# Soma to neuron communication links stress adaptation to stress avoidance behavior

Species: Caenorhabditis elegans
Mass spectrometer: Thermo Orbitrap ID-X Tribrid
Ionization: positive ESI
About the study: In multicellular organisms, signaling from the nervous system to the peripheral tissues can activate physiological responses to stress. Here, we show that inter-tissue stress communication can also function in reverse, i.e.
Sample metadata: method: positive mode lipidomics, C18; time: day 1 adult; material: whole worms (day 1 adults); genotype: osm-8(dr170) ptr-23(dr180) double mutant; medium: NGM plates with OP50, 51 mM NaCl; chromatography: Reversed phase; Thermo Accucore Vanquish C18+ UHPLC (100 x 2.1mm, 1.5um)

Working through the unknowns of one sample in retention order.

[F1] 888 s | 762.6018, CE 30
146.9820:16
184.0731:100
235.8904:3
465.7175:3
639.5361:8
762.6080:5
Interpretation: A weak lead: PC 34:0, C42H84NO8P, [M+H]+.
Annotated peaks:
m/z 184.0731 C5H15NO4P+
m/z 762.6080 C42H85NO8P+ (precursor)

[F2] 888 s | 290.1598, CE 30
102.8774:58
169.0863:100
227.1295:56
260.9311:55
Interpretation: Ion formula probably C13H24NO6+.

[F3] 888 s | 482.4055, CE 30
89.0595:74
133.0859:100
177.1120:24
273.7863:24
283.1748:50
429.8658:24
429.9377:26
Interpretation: Tentatively CCCCCCCCCCCCCOCCOCCOCCOCCOCCOCCO or a related isomer (C25H52O7, [M+NH4]+).
Annotated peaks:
m/z 283.1748 C12H27O7+
Possible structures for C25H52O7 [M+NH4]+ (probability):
44% CCCCCCCCCCCCCOCCOCCOCCOCCOCCOCCO
56% none of these

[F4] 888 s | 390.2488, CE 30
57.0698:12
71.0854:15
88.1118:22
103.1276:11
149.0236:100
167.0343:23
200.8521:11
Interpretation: By mass alone: 88.1118 C5H14N+, 71.0854 C5H11+, 57.0698 C4H9+. No formula scored well. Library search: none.

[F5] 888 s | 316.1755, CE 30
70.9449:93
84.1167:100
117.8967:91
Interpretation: Ion formula probably C15H26NO6+. This ion alone may not settle the call. Some main peaks are unassigned, so the spectrum may be mixed. The spectrum may be mixed.

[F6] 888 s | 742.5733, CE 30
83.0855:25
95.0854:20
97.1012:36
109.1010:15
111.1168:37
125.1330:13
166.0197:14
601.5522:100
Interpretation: Composition C42H81NO7P+; not identified further. Likely class: Glycerophospholipids.
Annotated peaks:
m/z 83.0855 C6H11+
m/z 95.0854 C7H11+
m/z 97.1012 C7H13+
m/z 109.1010 C8H13+
m/z 111.1168 C8H15+
m/z 125.1330 C9H17+

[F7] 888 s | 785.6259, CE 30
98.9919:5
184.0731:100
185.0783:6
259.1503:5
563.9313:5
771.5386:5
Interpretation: Ion formula probably C45H87NO7P+.

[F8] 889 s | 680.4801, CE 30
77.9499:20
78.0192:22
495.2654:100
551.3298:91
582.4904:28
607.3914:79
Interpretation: Tentatively Tris(2,4-di-tert-butylphenyl)phosphate, CC(C)(C)c1ccc(OP(=O)(Oc2ccc(C(C)(C)C)cc2C(C)(C)C)Oc2ccc(C(C)(C)C)cc2C(C)(C)C)c(C(C)(C)C)c1 or a related isomer (C42H63O4P, [M+NH4]+).
Annotated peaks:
m/z 495.2654 C30H40O4P+
m/z 607.3914 C38H56O4P+ (loss of C4H11N)
Possible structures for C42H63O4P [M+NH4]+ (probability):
42% Tris(2,4-di-tert-butylphenyl)phosphate, CC(C)(C)c1ccc(OP(=O)(Oc2ccc(C(C)(C)C)cc2C(C)(C)C)Oc2ccc(C(C)(C)C)cc2C(C)(C)C)c(C(C)(C)C)c1
58% none of these
